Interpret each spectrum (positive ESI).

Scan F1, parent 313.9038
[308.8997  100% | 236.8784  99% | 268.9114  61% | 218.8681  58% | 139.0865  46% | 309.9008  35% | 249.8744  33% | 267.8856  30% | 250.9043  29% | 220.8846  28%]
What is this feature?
Likely inorganic or metal-containing ion. (p = 0.80). It comes off at 10.9 min.

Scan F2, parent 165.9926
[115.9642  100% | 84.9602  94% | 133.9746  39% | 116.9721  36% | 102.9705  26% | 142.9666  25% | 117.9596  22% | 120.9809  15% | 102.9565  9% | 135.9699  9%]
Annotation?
Likely inorganic or metal-containing ion. (p = 0.80). It comes off at 10.9 min.

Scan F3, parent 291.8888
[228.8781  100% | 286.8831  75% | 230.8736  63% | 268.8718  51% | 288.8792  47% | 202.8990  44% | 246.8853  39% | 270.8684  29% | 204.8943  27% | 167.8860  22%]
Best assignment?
Likely inorganic or metal-containing ion. (p = 0.80). It comes off at 11.0 min.

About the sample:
Organism: Homo sapiens
MS platform: Q Exactive
Study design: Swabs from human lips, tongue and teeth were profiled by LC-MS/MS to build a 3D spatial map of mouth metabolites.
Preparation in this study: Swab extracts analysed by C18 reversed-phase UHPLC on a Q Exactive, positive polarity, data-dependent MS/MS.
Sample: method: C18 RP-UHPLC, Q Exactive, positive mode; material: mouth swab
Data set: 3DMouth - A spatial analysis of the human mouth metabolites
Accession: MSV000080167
